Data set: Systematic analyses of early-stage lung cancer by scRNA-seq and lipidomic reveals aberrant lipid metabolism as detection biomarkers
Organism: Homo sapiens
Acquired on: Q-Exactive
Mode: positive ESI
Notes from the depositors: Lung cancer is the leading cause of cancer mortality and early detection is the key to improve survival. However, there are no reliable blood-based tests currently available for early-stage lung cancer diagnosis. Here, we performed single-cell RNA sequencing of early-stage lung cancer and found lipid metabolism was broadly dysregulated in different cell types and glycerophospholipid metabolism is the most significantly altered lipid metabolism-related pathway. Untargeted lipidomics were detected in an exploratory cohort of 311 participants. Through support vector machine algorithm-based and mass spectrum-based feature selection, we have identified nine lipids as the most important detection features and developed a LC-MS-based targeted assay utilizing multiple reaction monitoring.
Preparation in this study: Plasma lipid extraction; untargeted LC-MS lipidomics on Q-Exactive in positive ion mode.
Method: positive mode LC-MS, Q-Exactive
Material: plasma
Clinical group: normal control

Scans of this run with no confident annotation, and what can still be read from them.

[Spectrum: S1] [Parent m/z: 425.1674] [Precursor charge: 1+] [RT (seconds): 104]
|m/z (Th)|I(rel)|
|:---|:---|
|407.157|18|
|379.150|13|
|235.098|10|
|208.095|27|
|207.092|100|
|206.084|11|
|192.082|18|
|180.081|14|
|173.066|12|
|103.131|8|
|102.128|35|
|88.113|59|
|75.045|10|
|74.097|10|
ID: Neutral losses: H2O to 407.157. By mass alone: 102.128 C6H16N+, 88.113 C5H14N+, 75.045 C3H7O2+, 74.097 C4H12N+. Formula candidates: C18H25N4O8+ 0.25. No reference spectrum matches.

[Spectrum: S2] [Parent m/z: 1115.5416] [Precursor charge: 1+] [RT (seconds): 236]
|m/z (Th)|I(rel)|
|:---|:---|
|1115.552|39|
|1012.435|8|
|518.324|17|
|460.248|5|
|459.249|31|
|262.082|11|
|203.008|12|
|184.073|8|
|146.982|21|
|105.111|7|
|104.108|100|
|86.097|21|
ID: By mass alone: 104.108 C5H14NO+, 86.097 C5H12N+. No confident formula. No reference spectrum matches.

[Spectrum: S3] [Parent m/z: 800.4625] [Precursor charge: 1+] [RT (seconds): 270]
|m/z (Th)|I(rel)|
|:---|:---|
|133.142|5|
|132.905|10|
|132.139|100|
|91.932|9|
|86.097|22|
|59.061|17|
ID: By mass alone: 132.139 C7H18NO+, 86.097 C5H12N+, 59.061 C2H7N2+. No confident formula. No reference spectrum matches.

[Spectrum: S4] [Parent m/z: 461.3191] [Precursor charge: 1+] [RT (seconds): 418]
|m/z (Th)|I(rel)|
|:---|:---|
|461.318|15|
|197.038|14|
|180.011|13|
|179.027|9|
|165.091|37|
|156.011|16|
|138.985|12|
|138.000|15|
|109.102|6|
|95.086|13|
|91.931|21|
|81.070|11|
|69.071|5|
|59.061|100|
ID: By mass alone: 109.102 C8H13+, 95.086 C7H11+, 81.070 C6H9+, 69.071 C5H9+, 59.061 C2H7N2+. No confident formula. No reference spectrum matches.

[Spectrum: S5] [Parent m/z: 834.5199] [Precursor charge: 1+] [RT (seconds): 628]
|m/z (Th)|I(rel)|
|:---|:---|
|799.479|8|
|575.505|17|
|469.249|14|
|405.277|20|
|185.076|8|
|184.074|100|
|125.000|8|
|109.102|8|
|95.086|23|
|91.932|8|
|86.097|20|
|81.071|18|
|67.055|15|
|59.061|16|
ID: By mass alone: 109.102 C8H13+, 95.086 C7H11+, 86.097 C5H12N+, 81.071 C6H9+, 67.055 C5H7+, 59.061 C2H7N2+. No confident formula. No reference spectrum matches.

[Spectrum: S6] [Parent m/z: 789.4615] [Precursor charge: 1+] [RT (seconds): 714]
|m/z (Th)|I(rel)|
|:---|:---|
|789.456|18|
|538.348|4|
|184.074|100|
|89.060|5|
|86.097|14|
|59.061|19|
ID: By mass alone: 86.097 C5H12N+, 59.061 C2H7N2+. No confident formula. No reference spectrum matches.

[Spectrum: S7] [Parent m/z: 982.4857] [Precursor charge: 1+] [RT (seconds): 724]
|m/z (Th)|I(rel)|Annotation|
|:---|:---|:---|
|982.490|10|C49H79KNNaO13P+ precursor|
|923.580|5||
|185.077|7||
|184.074|100||
|125.000|13||
|86.097|24|C5H12N+|
ID: Best ion formula, uncertain: C49H79KNNaO13P+. This ion alone may not settle the call. Estimated probability 0.56.

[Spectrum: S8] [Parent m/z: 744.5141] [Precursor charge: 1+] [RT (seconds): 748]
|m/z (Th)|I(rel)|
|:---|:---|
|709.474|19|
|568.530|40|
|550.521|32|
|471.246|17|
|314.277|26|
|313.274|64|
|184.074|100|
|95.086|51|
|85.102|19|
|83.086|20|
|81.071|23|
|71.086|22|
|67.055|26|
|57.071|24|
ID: By mass alone: 95.086 C7H11+, 85.102 C6H13+, 83.086 C6H11+, 81.071 C6H9+, 71.086 C5H11+, 67.055 C5H7+, 57.071 C4H9+. Formula candidates: C40H75NO9P+ 0.21. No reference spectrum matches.

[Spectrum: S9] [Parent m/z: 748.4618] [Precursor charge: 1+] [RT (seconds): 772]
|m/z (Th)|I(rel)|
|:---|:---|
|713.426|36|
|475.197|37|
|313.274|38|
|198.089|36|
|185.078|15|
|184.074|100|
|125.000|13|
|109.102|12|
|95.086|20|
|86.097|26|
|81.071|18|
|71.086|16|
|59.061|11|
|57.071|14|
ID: Neutral losses: H2O + NH3 to 713.426. By mass alone: 109.102 C8H13+, 95.086 C7H11+, 86.097 C5H12N+, 81.071 C6H9+, 71.086 C5H11+, 59.061 C2H7N2+, 57.071 C4H9+. No confident formula. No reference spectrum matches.

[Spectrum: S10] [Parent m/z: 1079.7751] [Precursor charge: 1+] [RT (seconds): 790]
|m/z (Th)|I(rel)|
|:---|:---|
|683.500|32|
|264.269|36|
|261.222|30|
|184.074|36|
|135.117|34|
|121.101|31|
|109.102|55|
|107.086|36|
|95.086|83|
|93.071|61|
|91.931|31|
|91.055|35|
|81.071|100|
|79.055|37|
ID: By mass alone: 135.117 C10H15+, 121.101 C9H13+, 109.102 C8H13+, 107.086 C8H11+, 95.086 C7H11+, 93.071 C7H9+, 91.055 C7H7+, 81.071 C6H9+, 79.055 C6H7+. No confident formula. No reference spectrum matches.

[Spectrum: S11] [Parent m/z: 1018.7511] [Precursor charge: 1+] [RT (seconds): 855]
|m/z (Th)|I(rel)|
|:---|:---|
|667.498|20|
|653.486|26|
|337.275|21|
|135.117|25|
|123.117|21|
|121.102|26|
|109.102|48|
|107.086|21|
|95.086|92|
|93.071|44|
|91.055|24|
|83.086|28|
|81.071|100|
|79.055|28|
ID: By mass alone: 135.117 C10H15+, 123.117 C9H15+, 121.102 C9H13+, 109.102 C8H13+, 107.086 C8H11+, 95.086 C7H11+, 93.071 C7H9+, 91.055 C7H7+, 83.086 C6H11+, 81.071 C6H9+, 79.055 C6H7+. No confident formula. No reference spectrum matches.

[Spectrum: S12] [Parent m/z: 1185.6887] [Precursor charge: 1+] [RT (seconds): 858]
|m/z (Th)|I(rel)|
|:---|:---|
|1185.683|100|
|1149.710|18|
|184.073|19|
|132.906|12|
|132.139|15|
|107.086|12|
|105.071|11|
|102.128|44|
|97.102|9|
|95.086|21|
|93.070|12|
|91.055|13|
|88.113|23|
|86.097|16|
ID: By mass alone: 132.139 C7H18NO+, 107.086 C8H11+, 105.071 C8H9+, 102.128 C6H16N+, 97.102 C7H13+, 95.086 C7H11+, 93.070 C7H9+, 91.055 C7H7+, 88.113 C5H14N+, 86.097 C5H12N+. No confident formula. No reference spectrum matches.

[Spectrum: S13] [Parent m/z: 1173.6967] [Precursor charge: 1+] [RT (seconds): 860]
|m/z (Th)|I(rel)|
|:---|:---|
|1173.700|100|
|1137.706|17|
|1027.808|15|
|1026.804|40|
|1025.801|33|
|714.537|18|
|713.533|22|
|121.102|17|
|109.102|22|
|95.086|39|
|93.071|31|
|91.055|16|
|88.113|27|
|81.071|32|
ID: By mass alone: 121.102 C9H13+, 109.102 C8H13+, 95.086 C7H11+, 93.071 C7H9+, 91.055 C7H7+, 88.113 C5H14N+, 81.071 C6H9+. No confident formula. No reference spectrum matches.

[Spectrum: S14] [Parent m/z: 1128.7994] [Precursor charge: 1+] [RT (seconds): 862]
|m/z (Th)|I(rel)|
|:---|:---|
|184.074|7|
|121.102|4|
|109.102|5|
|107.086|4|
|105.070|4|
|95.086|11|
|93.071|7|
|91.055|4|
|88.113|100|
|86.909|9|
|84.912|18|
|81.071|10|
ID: By mass alone: 109.102 C8H13+, 95.086 C7H11+, 93.071 C7H9+, 88.113 C5H14N+, 81.071 C6H9+. No confident formula. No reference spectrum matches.

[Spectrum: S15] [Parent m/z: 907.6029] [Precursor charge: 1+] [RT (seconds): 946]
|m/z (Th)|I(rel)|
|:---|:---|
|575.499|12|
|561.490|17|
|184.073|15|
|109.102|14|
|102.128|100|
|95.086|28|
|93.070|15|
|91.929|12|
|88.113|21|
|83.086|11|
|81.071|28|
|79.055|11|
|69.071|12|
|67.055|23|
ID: By mass alone: 109.102 C8H13+, 102.128 C6H16N+, 95.086 C7H11+, 93.070 C7H9+, 88.113 C5H14N+, 83.086 C6H11+, 81.071 C6H9+, 79.055 C6H7+, 69.071 C5H9+, 67.055 C5H7+. No confident formula. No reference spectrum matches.

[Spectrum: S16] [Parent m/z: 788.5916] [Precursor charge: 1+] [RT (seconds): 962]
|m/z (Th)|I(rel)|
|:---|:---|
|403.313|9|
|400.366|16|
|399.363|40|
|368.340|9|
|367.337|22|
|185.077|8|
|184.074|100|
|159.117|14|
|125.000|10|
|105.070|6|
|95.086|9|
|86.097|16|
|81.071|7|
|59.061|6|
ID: By mass alone: 105.070 C8H9+, 95.086 C7H11+, 86.097 C5H12N+, 81.071 C6H9+, 59.061 C2H7N2+. No confident formula. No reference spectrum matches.

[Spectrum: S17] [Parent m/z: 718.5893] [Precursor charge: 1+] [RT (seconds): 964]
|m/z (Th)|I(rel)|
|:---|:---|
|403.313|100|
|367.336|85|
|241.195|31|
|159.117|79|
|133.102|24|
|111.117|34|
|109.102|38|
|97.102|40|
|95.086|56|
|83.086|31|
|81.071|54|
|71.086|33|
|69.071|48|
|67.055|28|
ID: By mass alone: 133.102 C10H13+, 111.117 C8H15+, 109.102 C8H13+, 97.102 C7H13+, 95.086 C7H11+, 83.086 C6H11+, 81.071 C6H9+, 71.086 C5H11+, 69.071 C5H9+, 67.055 C5H7+. Formula candidates: C44H81NO4P+ 0.15. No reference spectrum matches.

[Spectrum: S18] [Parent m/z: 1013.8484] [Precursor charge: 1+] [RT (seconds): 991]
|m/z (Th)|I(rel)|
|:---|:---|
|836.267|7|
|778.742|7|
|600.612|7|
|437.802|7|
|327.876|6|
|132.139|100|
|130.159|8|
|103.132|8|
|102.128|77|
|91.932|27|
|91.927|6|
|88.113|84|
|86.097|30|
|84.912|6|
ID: By mass alone: 132.139 C7H18NO+, 130.159 C8H20N+, 102.128 C6H16N+, 88.113 C5H14N+, 86.097 C5H12N+. No confident formula. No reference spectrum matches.

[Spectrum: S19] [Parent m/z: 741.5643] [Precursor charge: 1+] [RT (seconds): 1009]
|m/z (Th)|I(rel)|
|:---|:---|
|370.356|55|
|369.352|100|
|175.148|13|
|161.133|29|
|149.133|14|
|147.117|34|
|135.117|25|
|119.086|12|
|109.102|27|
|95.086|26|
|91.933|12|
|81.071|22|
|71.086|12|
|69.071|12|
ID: By mass alone: 149.133 C11H17+, 147.117 C11H15+, 135.117 C10H15+, 119.086 C9H11+, 109.102 C8H13+, 95.086 C7H11+, 81.071 C6H9+, 71.086 C5H11+, 69.071 C5H9+. No confident formula. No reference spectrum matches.
